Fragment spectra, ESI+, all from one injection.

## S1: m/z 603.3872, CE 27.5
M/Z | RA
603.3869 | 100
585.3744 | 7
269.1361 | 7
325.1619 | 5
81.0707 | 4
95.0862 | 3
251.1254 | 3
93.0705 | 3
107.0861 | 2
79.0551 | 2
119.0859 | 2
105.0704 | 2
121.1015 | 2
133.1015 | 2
Likely formula C33H56O8 ([M+Na]+, ion C33H56NaO8+). Estimated probability 0.98.
Fragment ions: 79.0551: C6H7+; 81.0707: C6H9+; 93.0705: C7H9+; 95.0862: C7H11+; 105.0704: C8H9+; 107.0861: C8H11+; 119.0859: C9H11+; 121.1015: C9H13+; 133.1015: C10H13+; 251.1254: C12H20NaO4+; 269.1361: C12H22NaO5+; 325.1619: C15H26NaO6+; 603.3869: C33H56NaO8+ (precursor)

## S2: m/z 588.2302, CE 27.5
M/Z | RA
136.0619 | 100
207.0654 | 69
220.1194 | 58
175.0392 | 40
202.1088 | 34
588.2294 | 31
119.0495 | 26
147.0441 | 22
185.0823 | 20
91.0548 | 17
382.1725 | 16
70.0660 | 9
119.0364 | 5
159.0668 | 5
By mass alone: 136.0619 C5H6N5+, 91.0548 C7H7+. No confident formula. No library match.

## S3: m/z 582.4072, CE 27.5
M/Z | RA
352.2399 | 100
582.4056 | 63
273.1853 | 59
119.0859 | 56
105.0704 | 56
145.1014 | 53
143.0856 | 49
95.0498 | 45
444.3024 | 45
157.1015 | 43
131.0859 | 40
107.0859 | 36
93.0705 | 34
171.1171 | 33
By mass alone: 171.1171 C13H15+, 157.1015 C12H13+, 145.1014 C11H13+, 143.0856 C11H11+, 131.0859 C10H11+, 119.0859 C9H11+, 107.0859 C8H11+, 105.0704 C8H9+, 95.0498 C6H7O+, 93.0705 C7H9+. Ranked ion formulas (unconfirmed): C36H57NO3P+ (score 0.09, explains 100%). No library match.

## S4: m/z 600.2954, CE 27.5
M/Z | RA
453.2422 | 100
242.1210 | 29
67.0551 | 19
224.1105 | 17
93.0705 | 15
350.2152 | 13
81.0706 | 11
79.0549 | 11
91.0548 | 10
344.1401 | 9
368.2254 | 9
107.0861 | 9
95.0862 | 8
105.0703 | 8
By mass alone: 107.0861 C8H11+, 105.0703 C8H9+, 95.0862 C7H11+, 93.0705 C7H9+, 91.0548 C7H7+. Ranked ion formulas (unconfirmed): C28H46N3O9S+ (score 0.39, explains 84%). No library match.

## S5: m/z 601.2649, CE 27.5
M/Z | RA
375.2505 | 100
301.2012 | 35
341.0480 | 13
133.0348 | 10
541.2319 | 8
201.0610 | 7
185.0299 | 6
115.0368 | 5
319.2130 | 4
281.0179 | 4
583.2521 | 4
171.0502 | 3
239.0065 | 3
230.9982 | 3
Ranked ion formulas (unconfirmed): C31H36F3N4O5+ (score 0.08, explains 88%). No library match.

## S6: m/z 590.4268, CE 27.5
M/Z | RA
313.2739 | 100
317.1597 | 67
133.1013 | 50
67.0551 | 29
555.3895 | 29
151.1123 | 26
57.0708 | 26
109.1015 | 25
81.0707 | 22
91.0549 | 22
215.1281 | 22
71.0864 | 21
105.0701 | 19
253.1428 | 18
Mass differences fit H2O + NH3 to 555.3895. Ranked ion formulas (unconfirmed): C31H60NO9+ (score 0.69, explains 64%). If C31H60NO9+: peaks explained: 555.3895 C31H55O8+, 317.1597 C15H25O7+, 313.2739 C19H37O3+, 215.1281 C11H19O4+, 151.1123 C10H15O+, 133.1013 C10H13+, 109.1015 C8H13+, 105.0701 C8H9+, 91.0549 C7H7+, 81.0707 C6H9+, 71.0864 C5H11+, 67.0551 C5H7+, 57.0708 C4H9+. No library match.

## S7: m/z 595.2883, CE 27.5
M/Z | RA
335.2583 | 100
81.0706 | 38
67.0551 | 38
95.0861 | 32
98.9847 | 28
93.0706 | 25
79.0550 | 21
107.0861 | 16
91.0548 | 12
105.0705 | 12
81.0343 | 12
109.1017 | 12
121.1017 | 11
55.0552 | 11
A weak lead: LPI 18:3, C27H47O12P, [M+H]+. Estimated probability 0.64.
Fragment ions: 55.0552: C4H7+; 67.0551: C5H7+; 79.0550: C6H7+; 81.0343: C5H5O+; 81.0706: C6H9+; 91.0548: C7H7+; 93.0706: C7H9+; 95.0861: C7H11+; 98.9847: H4O4P+; 105.0705: C8H9+; 107.0861: C8H11+; 109.1017: C8H13+; 121.1017: C9H13+; 335.2583: C21H35O3+

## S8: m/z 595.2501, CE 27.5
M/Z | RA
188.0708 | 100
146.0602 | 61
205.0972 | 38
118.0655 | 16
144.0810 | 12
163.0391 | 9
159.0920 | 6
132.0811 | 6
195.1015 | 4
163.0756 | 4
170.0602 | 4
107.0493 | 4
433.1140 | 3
Ranked ion formulas (unconfirmed): C28H39N2O12+ (score 0.55, explains 95%). If C28H39N2O12+: fragment formulas: 205.0972 C11H13N2O2+, 195.1015 C11H15O3+, 188.0708 C11H10NO2+, 163.0756 C10H11O2+, 163.0391 C9H7O3+, 159.0920 C10H11N2+, 146.0602 C9H8NO+, 144.0810 C10H10N+, 132.0811 C9H10N+, 118.0655 C8H8N+. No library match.

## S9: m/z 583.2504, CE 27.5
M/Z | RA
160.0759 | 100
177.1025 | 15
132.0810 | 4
Ranked ion formulas (unconfirmed): C27H39N2O12+ (score 0.55, explains 100%). If C27H39N2O12+: fragments: 177.1025 C10H13N2O+, 160.0759 C10H10NO+, 132.0810 C9H10N+. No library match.

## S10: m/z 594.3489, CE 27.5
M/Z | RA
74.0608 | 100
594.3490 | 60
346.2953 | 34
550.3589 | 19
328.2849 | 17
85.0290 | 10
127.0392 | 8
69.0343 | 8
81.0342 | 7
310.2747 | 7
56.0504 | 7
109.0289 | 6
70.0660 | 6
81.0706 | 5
Best ion formula, uncertain: C28H52NO12+. Estimated probability 0.86.
Fragment ions: 56.0504: C3H6N+; 69.0343: C4H5O+; 70.0660: C4H8N+; 74.0608: C3H8NO+; 81.0342: C5H5O+; 81.0706: C6H9+; 85.0290: C4H5O2+; 109.0289: C6H5O2+; 127.0392: C6H7O3+; 310.2747: C19H36NO2+; 328.2849: C19H38NO3+; 346.2953: C19H40NO4+; 550.3589: C27H52NO10+; 594.3490: C28H52NO12+ (precursor)

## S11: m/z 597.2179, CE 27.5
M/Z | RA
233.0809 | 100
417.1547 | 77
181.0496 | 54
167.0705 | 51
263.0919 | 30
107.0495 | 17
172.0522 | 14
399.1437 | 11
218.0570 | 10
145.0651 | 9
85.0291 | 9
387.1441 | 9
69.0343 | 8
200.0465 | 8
Tentatively COc1cc(C(=O)C2COC(c3cc(OC)c(OC4OC(CO)C(O)C(O)C4O)c(OC)c3)C2CO)cc(OC)c1O or a related isomer (C28H36O14, [M+H]+). Estimated probability 0.51.
Fragment ions: 69.0343: C4H5O+; 85.0291: C4H5O2+; 107.0495: C7H7O+; 145.0651: C10H9O+; 167.0705: C9H11O3+; 172.0522: C11H8O2+•; 181.0496: C9H9O4+; 218.0570: C12H10O4+•; 233.0809: C13H13O4+; 263.0919: C14H15O5+; 387.1441: C21H23O7+; 399.1437: C22H23O7+; 417.1547: C22H25O8+

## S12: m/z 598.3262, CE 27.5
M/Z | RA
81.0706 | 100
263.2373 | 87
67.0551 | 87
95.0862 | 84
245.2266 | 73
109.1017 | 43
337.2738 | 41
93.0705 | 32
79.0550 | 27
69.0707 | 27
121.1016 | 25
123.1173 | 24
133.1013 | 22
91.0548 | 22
A weak lead: SQMG 18:2, C27H48O11S, [M+NH4]+. Estimated probability 0.57.
Fragment ions: 67.0551: C5H7+; 69.0707: C5H9+; 79.0550: C6H7+; 81.0706: C6H9+; 91.0548: C7H7+; 93.0705: C7H9+; 95.0862: C7H11+; 109.1017: C8H13+; 121.1016: C9H13+; 123.1173: C9H15+; 133.1013: C10H13+; 245.2266: C18H29+; 263.2373: C18H31O+; 337.2738: C21H37O3+

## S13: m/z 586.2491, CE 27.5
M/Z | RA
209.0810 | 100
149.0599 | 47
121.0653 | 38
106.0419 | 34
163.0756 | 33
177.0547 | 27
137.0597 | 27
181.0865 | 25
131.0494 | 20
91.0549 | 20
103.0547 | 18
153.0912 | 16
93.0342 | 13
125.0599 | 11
Tentatively COc1cc(C(O)C(COC2OC(CO)C(O)C(O)C2O)Oc2c(OC)cc(C=CCO)cc2OC)ccc1O or a related isomer (C27H36O13, [M+NH4]+). Estimated probability 0.50.
Fragment ions: 91.0549: C7H7+; 93.0342: C6H5O+; 103.0547: C8H7+; 106.0419: C7H6O+•; 121.0653: C8H9O+; 125.0599: C7H9O2+; 131.0494: C9H7O+; 137.0597: C8H9O2+; 149.0599: C9H9O2+; 153.0912: C9H13O2+; 163.0756: C10H11O2+; 177.0547: C10H9O3+; 181.0865: C10H13O3+; 209.0810: C11H13O4+

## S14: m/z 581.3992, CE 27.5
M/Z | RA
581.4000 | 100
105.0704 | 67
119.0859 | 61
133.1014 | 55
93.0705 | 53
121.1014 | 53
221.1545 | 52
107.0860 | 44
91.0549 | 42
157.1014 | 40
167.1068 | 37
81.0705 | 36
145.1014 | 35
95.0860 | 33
Likely formula C40H52O3 ([M+H]+, ion C40H53O3+). Estimated probability 0.76.
Fragment ions: 81.0705: C6H9+; 91.0549: C7H7+; 93.0705: C7H9+; 95.0860: C7H11+; 105.0704: C8H9+; 107.0860: C8H11+; 119.0859: C9H11+; 121.1014: C9H13+; 133.1014: C10H13+; 145.1014: C11H13+; 157.1014: C12H13+; 167.1068: C10H15O2+; 221.1545: C14H21O2+; 581.4000: C40H53O3+ (precursor)

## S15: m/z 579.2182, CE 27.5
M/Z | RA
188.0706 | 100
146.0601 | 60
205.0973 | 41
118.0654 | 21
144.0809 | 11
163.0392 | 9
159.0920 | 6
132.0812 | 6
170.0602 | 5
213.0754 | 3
Best ion formula, uncertain: C27H35N2O12+. Estimated probability 0.57.
Fragment ions: 118.0654: C8H8N+; 132.0812: C9H10N+; 144.0809: C10H10N+; 146.0601: C9H8NO+; 159.0920: C10H11N2+; 163.0392: C9H7O3+; 170.0602: C11H8NO+; 188.0706: C11H10NO2+; 205.0973: C11H13N2O2+

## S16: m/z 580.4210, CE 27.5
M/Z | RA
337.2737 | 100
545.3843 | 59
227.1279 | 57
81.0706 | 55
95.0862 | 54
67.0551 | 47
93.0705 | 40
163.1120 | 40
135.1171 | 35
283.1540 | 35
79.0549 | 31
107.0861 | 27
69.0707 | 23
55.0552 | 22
Best ion formula, uncertain: C33H58NO7+.
Fragment ions: 55.0552: C4H7+; 67.0551: C5H7+; 69.0707: C5H9+; 79.0549: C6H7+; 81.0706: C6H9+; 93.0705: C7H9+; 95.0862: C7H11+; 107.0861: C8H11+; 135.1171: C10H15+; 163.1120: C11H15O+; 227.1279: C12H19O4+; 283.1540: C15H23O5+; 337.2737: C21H37O3+; 545.3843: C33H53O6+

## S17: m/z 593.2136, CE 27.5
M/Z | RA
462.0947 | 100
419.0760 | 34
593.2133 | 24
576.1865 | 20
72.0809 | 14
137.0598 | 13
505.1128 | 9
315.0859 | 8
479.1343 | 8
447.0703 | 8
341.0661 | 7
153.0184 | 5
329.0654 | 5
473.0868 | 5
Ranked ion formulas (unconfirmed): C31H33N2O10+ (score 0.67, explains 87%); C23H37N4O12S+ (score 0.09, explains 97%). If C31H33N2O10+: peaks explained: 576.1865 C31H30NO10+, 505.1128 C27H21O10+, 479.1343 C26H23O9+, 419.0760 C23H15O8+, 341.0661 C18H13O7+, 329.0654 C17H13O7+, 153.0184 C7H5O4+, 137.0598 C8H9O2+, 72.0809 C4H10N+. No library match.

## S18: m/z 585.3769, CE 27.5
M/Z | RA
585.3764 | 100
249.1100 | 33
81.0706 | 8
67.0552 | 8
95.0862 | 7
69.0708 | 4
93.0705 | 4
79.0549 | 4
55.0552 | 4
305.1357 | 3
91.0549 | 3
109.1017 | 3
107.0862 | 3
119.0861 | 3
Likely formula C33H54O7 ([M+Na]+, ion C33H54NaO7+). Estimated probability 0.78.
Fragment ions: 55.0552: C4H7+; 67.0552: C5H7+; 69.0708: C5H9+; 79.0549: C6H7+; 81.0706: C6H9+; 91.0549: C7H7+; 93.0705: C7H9+; 95.0862: C7H11+; 107.0862: C8H11+; 109.1017: C8H13+; 119.0861: C9H11+; 249.1100: C12H18NaO4+; 305.1357: C15H22NaO5+; 585.3764: C33H54NaO7+ (precursor)

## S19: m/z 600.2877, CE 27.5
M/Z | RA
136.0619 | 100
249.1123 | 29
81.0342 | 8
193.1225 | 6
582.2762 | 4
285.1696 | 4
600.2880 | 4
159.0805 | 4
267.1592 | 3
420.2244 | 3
Best ion formula, uncertain: C26H42N5O11+. Estimated probability 0.51.
Fragment ions: 81.0342: C5H5O+; 136.0619: C5H6N5+; 193.1225: C12H17O2+; 249.1123: C14H17O4+; 600.2880: C26H42N5O11+ (precursor)

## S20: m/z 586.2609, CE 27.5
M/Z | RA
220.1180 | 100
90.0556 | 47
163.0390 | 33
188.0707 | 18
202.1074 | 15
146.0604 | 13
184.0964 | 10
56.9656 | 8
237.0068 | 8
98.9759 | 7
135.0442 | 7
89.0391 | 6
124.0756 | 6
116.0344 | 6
By mass alone: 124.0756 C7H10NO+, 116.0344 C4H6NO3+, 90.0556 C3H8NO2+, 89.0391 C7H5+. Ranked ion formulas (unconfirmed): C26H40N3O12+ (score 0.08, explains 84%). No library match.

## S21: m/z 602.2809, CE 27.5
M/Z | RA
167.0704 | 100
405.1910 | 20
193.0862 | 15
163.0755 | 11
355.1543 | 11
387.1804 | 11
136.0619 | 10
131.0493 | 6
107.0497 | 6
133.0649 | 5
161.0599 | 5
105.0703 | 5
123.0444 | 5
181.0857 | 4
Tentatively COc1cc(CC(CO)C(COC2OC(CO)C(O)C(O)C2O)Cc2cc(OC)c(O)c(OC)c2)cc(OC)c1O or a related isomer (C28H40O13, [M+NH4]+). Likely class: Lignan glycosides. Estimated probability 0.51.
Ranked candidates for C28H40O13 [M+NH4]+: COc1cc(CC(CO)C(COC2OC(CO)C(O)C(O)C2O)Cc2cc(OC)c(O)c(OC)c2)cc(OC)c1O (0.23); COCC(Cc1cc(OC)c(O)c(OC)c1)C(COC1OC(CO)C(O)C(O)C1O)Cc1cc(O)c(O)c(OC)c1 (0.04); COc1cc(CC(CO)C(CO)Cc2cc(OC)c(OC3OC(CO)C(O)C(O)C3O)c(OC)c2)cc(OC)c1O (0.03); other (0.70)
Fragment ions: 105.0703: C8H9+; 107.0497: C7H7O+; 123.0444: C7H7O2+; 131.0493: C9H7O+; 133.0649: C9H9O+; 161.0599: C10H9O2+; 163.0755: C10H11O2+; 167.0704: C9H11O3+; 181.0857: C10H13O3+; 193.0862: C11H13O3+; 405.1910: C22H29O7+

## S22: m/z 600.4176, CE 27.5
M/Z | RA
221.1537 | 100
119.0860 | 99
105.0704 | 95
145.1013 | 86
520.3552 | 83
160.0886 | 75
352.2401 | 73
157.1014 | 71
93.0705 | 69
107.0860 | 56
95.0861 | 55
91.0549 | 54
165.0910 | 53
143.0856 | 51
By mass alone: 157.1014 C12H13+, 145.1013 C11H13+, 143.0856 C11H11+, 119.0860 C9H11+, 107.0860 C8H11+, 105.0704 C8H9+, 95.0861 C7H11+, 93.0705 C7H9+, 91.0549 C7H7+. Ranked ion formulas (unconfirmed): C36H59NO4P+ (score 0.13, explains 96%). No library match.

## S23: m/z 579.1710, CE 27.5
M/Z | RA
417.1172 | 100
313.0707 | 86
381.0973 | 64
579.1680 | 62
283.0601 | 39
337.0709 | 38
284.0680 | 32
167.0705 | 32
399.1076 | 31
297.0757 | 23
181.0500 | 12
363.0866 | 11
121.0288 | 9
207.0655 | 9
Mass differences fit C6H12O6 to 399.1076. By mass alone: 167.0705 C9H11O3+. No confident formula. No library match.

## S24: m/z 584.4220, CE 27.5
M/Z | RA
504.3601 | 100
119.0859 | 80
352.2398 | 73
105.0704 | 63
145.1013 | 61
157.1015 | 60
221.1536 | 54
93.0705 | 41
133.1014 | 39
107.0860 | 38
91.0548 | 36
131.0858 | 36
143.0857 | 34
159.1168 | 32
By mass alone: 159.1168 C12H15+, 157.1015 C12H13+, 145.1013 C11H13+, 143.0857 C11H11+, 133.1014 C10H13+, 131.0858 C10H11+, 119.0859 C9H11+, 107.0860 C8H11+, 105.0704 C8H9+, 93.0705 C7H9+, 91.0548 C7H7+. Ranked ion formulas (unconfirmed): C38H54N3O2+ (score 0.09, explains 96%). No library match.

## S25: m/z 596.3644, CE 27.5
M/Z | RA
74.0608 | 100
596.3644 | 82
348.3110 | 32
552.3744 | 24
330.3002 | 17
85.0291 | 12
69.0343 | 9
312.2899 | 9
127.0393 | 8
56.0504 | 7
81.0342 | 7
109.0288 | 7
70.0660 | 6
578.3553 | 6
Likely formula C28H53NO12 ([M+H]+, ion C28H54NO12+). Estimated probability 0.83.
Fragment ions: 56.0504: C3H6N+; 69.0343: C4H5O+; 70.0660: C4H8N+; 74.0608: C3H8NO+; 81.0342: C5H5O+; 85.0291: C4H5O2+; 109.0288: C6H5O2+; 127.0393: C6H7O3+; 312.2899: C19H38NO2+; 330.3002: C19H40NO3+; 348.3110: C19H42NO4+; 552.3744: C27H54NO10+; 578.3553: C28H52NO11+; 596.3644: C28H54NO12+ (precursor)

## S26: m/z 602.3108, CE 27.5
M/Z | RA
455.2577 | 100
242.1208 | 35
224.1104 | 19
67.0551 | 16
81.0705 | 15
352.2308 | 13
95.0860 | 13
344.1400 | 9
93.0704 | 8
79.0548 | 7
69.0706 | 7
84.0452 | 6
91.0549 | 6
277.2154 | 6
By mass alone: 95.0860 C7H11+, 93.0704 C7H9+, 79.0548 C6H7+. No confident formula. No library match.

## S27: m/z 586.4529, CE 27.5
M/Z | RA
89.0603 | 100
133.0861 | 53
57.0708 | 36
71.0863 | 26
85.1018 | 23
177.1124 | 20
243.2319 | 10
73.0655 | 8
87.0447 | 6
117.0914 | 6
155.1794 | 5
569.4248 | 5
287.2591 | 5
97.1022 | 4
Tentatively CCCCCCCCCCCOCCOCCOCCOCCOCCOCCOCCOCCOCCO or a related isomer (C29H60O10, [M+NH4]+). Estimated probability 0.62.
Ranked candidates for C29H60O10 [M+NH4]+: CCCCCCCCCCCOCCOCCOCCOCCOCCOCCOCCOCCOCCO (0.62); other (0.38)
Fragment ions: 57.0708: C4H9+; 71.0863: C5H11+; 73.0655: C4H9O+; 85.1018: C6H13+; 87.0447: C4H7O2+; 89.0603: C4H9O2+; 97.1022: C7H13+; 117.0914: C6H13O2+; 133.0861: C6H13O3+; 155.1794: C11H23+; 177.1124: C8H17O4+; 243.2319: C15H31O2+; 287.2591: C17H35O3+

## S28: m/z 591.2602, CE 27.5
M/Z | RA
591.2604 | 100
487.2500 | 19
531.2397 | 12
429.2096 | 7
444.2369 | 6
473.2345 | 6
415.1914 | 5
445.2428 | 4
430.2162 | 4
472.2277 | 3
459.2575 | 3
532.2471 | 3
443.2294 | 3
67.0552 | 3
Best ion formula, uncertain: C35H35N4O5+. Estimated probability 0.56.
Ranked candidates for C35H34N4O5 [M+H]+: C=CC1=C(C)C2=NC1=CC1=NC(=Cc3[nH]c(c(=C(O)CC(=O)OC)c3C)=CC3=NC(=C2)C(C)=C3CCC(=O)O)C(C=C)=C1C (0.07); C=Cc1c(C)c2cc3nc(c4c5nc(cc6[nH]c(cc1[nH]2)c(C)c6CC)C(C)=C5C(=O)OC(=O)C4)C1(CC1CC(=O)O)C3C (0.05); other (0.88)
Fragment ions: 67.0552: C5H7+; 429.2096: C31H27NO+•; 459.2575: C33H33NO+•; 472.2277: C33H30NO2+; 531.2397: C33H31N4O3+; 532.2471: C33H32N4O3+•; 591.2604: C35H35N4O5+ (precursor)

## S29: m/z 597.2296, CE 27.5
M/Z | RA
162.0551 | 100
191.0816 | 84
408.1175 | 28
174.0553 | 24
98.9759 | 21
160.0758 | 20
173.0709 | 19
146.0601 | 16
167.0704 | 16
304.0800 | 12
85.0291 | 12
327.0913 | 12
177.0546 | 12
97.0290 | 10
Ranked ion formulas (unconfirmed): C27H37N2O13+ (score 0.62, explains 83%). If C27H37N2O13+: peaks explained: 191.0816 C10H11N2O2+, 177.0546 C10H9O3+, 174.0553 C10H8NO2+, 173.0709 C10H9N2O+, 167.0704 C9H11O3+, 162.0551 C9H8NO2+, 160.0758 C10H10NO+, 146.0601 C9H8NO+, 97.0290 C5H5O2+, 85.0291 C4H5O2+. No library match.

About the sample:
Source given for the study: Phyllostachys edulis
MS platform: Q Exactive
Dataset: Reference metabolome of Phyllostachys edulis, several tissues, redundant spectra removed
